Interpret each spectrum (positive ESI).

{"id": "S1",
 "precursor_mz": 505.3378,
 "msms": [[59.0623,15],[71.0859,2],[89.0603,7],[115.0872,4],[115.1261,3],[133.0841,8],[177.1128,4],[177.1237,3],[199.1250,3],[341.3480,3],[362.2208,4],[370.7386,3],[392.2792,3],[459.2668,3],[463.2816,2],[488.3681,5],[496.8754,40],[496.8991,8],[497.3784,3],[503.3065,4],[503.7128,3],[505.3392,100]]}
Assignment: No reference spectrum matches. Formula: undetermined. Small ions: 115.0872 C5H11N2O+, 89.0603 C4H9O2+, 71.0859 C5H11+. Commonly read as 89.0603 (polyethylene glycol unit), though other structures fit. RT 226 s.

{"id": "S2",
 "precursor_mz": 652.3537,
 "msms": [[467.1347,3],[523.1937,6],[523.2146,3],[579.2615,16,"C30H45O7P2+ loss of C4H11N"],[635.3234,100,"C34H53O7P2+ loss of NH3"],[652.3531,15,"C34H56NO7P2+ precursor"]]}
Assignment: Ion formula probably C34H56NO7P2+. Confidence 0.57. RT 227 s.

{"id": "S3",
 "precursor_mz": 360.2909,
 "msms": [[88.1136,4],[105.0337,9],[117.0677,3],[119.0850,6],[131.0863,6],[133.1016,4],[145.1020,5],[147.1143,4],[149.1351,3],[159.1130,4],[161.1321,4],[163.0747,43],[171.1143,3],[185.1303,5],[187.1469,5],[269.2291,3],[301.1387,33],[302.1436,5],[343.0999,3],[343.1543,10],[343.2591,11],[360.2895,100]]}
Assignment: Ion formula probably C23H38NO2+. A better scan would help confirm this. RT 228 s.

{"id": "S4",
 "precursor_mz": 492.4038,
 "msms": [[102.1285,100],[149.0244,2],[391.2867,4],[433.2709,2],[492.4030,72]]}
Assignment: Ion formula probably C30H54NO4+. Confidence 0.81. RT 229 s.

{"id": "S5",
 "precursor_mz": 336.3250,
 "msms": [[55.0559,4],[69.0697,4,"C5H9+"],[81.0732,2],[83.0878,3],[109.1004,3,"C8H13+"],[114.0882,2],[121.1019,2],[123.1151,3],[133.1019,4,"C10H13+"],[149.1343,3],[151.1025,12],[153.1511,2],[154.1229,2,"C9H16NO+"],[209.1876,3],[223.2158,2],[235.2435,2],[301.1638,8],[301.2806,6],[301.2933,4],[319.2472,2],[319.2986,42,"C22H39O+ loss of NH3"],[336.3263,100,"C22H42NO+ precursor"]]}
Assignment: Ion formula probably C22H42NO+. Confidence 0.54. RT 233 s.

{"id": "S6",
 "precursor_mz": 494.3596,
 "msms": [[102.1278,2,"C6H16N+"],[103.1287,1],[103.1359,1],[155.0106,1],[322.3470,21,"C22H44N+"],[340.3549,11,"C22H46NO+"],[391.2715,1],[420.3206,1,"C22H47NO4P+ loss of C3H6O2"],[451.3257,2],[476.2209,2],[476.3491,11,"C25H51NO5P+ loss of H2O"],[492.8031,1],[494.3591,100,"C25H53NO6P+ precursor"]]}
Assignment: Probably LPE O-20:1, C25H52NO6P, as [M+H]+. Confidence 0.90. RT 235 s.

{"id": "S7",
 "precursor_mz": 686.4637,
 "msms": [[149.0226,26,"C8H5O3+"],[167.0312,7],[205.0850,8,"C12H13O3+"],[261.1478,4],[279.1569,32],[391.2829,100,"C24H39O4+"],[408.3134,3],[686.4631,10,"C40H64NO8+ precursor"]]}
Assignment: Ion formula probably C40H64NO8+. Another ion of the same compound would help confirm this. Confidence 0.81. RT 235 s.

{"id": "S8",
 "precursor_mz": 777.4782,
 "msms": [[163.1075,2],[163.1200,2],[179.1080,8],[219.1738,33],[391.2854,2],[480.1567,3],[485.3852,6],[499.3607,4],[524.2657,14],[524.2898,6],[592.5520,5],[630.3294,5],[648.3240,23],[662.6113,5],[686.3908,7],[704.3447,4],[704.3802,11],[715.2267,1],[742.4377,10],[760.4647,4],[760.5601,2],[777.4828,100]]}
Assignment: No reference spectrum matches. Formula: undetermined. Neutral losses: H2O + NH3 to 742.4377. Small ions: 163.1075 C6H15N2O3+. RT 235 s.

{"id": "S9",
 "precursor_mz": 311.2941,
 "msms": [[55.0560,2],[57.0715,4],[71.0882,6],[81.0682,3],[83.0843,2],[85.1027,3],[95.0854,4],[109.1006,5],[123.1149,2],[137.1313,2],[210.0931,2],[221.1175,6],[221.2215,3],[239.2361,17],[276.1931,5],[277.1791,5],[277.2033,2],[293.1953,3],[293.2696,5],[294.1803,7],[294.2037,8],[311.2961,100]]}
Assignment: Ion formula probably C20H39O2+. A better scan would help confirm this. RT 238 s.

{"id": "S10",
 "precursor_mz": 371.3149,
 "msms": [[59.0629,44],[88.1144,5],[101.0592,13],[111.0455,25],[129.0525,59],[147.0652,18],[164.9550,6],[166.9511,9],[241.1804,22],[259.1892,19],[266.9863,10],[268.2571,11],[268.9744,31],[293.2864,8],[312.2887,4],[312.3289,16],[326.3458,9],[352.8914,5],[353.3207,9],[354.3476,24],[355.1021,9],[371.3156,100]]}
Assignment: Ion formula C22H43O4+; adduct and structure open. A better scan would help confirm this. RT 239 s.

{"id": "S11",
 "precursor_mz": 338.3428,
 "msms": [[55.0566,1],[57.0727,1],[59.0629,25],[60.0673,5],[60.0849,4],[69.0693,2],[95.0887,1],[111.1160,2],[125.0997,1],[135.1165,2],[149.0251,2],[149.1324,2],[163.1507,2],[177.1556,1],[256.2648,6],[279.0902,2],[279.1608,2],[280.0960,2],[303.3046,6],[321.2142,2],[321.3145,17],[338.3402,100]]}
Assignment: Ion formula C22H44NO+; adduct and structure open. RT 249 s.

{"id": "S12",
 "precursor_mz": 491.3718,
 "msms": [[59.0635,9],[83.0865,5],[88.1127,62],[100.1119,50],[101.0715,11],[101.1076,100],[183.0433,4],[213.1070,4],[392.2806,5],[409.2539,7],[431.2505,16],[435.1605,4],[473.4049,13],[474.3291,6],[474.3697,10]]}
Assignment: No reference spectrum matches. Formula: undetermined. Small ions: 101.1076 C5H13N2+, 101.0715 C4H9N2O+, 100.1119 C6H14N+, 88.1127 C5H14N+. RT 249 s.

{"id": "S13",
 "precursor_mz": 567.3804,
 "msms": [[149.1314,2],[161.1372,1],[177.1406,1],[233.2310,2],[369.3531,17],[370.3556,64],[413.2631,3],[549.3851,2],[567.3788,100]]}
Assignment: C29H56N2NaO5S+; most likely C29H56N2O5S as [M+Na]+. No structure assigned. Likely class: Fatty Acyls. Another ion of the same compound would help confirm this. Confidence 0.87. RT 250 s.

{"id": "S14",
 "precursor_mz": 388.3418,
 "msms": [[71.0868,3],[83.0504,3],[101.0598,9,"C5H9O2+"],[111.0444,15,"C6H7O2+"],[129.0537,52,"C6H9O3+"],[147.0637,15],[241.1784,16],[259.1895,20,"C14H27O4+"],[371.2324,3],[371.3148,100,"C22H43O4+ loss of NH3"],[388.3390,14,"C22H46NO4+ precursor"]]}
Assignment: [M+NH4]+ of C22H42O4, probably Di(2-ethylhexyl) adipate, CCCCC(CC)COC(=O)CCCCC(=O)OCC(CC)CCCC. Likely class: Fatty Acyls. Confidence 0.85. RT 253 s.
Candidates for C22H42O4 [M+NH4]+, with the chance of each: Di(2-ethylhexyl) adipate, CCCCC(CC)COC(=O)CCCCC(=O)OCC(CC)CCCC, p=0.85; Dioctyl adipate, CCCCCCCCOC(=O)CCCCC(=O)OCCCCCCCC, p=0.07; not listed, p=0.08

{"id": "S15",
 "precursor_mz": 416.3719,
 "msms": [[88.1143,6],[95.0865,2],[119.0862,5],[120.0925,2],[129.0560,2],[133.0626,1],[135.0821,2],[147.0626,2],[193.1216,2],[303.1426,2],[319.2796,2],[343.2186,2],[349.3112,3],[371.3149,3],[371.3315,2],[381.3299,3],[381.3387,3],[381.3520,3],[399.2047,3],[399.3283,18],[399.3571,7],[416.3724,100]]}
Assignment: Ion formula probably C24H50NO4+. A better scan would help confirm this. RT 254 s.

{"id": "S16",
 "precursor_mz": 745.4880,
 "msms": [[163.1104,4],[219.1737,85,"C15H23O+"],[672.4005,3],[728.4606,17,"C44H62N3O6+ loss of NH3"],[745.4886,100,"C44H65N4O6+ precursor"]]}
Assignment: [M+NH4]+ of C44H61N3O6; best candidate, uncertain: CC(C)(C)c1cc(Cn2c(=O)n(Cc3cc(C(C)(C)C)c(O)c(C(C)(C)C)c3)c(=O)n(Cc3cc(C(C)(C)C)c(O)c(C(C)(C)C)c3)c2=O)ccc1O. Likely class: Benzene and substituted derivatives. Confidence 0.67. RT 254 s.
Candidates for C44H61N3O6 [M+NH4]+, with the chance of each: CC(C)(C)c1cc(Cn2c(=O)n(Cc3cc(C(C)(C)C)c(O)c(C(C)(C)C)c3)c(=O)n(Cc3cc(C(C)(C)C)c(O)c(C(C)(C)C)c3)c2=O)ccc1O, p=0.67; not listed, p=0.33

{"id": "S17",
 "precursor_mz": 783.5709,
 "msms": [[393.2959,64,"C22H42NaO4+"],[413.2663,28],[600.5005,2],[723.4456,2],[724.4674,4],[724.5015,2],[765.5086,1],[783.5712,100,"C46H80NaO8+ precursor"]]}
Assignment: C46H80NaO8+; most likely C46H80O8 as [M+Na]+. No structure assigned. Confidence 0.83. RT 255 s.

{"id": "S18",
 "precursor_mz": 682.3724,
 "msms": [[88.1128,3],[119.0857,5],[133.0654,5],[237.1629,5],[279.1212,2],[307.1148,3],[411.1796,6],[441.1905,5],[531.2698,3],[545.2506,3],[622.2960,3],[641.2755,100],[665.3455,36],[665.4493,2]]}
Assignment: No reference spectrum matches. Formula: undetermined. Neutral losses: NH3 to 665.3455. Small ions: 119.0857 C9H11+. RT 257 s.

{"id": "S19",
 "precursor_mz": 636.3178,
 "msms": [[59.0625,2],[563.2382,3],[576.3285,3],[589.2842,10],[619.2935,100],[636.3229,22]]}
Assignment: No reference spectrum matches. Tentative formulas, best first: C33H50NO9S+ 0.10. RT 262 s.

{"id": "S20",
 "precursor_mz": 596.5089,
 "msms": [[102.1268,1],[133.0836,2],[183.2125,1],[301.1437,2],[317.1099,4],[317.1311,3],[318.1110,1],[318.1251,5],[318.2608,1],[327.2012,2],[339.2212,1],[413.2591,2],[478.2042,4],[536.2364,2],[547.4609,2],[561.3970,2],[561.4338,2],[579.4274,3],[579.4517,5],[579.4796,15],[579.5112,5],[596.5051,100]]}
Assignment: Ion formula probably C32H70NO8+. A better scan would help confirm this. RT 265 s.

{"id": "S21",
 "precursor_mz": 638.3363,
 "msms": [[223.0514,3],[271.2050,3],[279.1142,3],[335.1773,5],[453.1218,6,"C21H27O7P2+"],[509.1847,21,"C25H35O7P2+"],[565.2465,18,"C29H43O7P2+ loss of C4H11N"],[621.3087,100,"C33H51O7P2+ loss of NH3"],[638.3355,23,"C33H54NO7P2+ precursor"]]}
Assignment: Ion formula probably C33H54NO7P2+. Confidence 0.59. RT 275 s.
Candidates for C33H50O7P2 [M+NH4]+, with the chance of each: CC(C)(C)c1ccc(OP2OCC3(CO2)COP(=O)(Oc2ccc(C(C)(C)C)cc2C(C)(C)C)OC3)c(C(C)(C)C)c1, p=0.39; not listed, p=0.61

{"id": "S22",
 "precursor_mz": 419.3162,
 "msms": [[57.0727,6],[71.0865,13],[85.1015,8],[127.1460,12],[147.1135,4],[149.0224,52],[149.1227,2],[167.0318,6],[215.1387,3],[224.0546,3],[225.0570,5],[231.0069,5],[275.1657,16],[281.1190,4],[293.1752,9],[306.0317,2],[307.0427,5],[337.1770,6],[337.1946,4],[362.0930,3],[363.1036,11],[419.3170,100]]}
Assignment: Ion formula C26H43O4+; adduct and structure open. A better scan would help confirm this. RT 277 s.

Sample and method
Organism: Mus musculus
Sample metadata: strain: C57BL/6; time: 16 weeks of age; material: sciatic nerve; treatment: high-fat diet plus streptozotocin
Title: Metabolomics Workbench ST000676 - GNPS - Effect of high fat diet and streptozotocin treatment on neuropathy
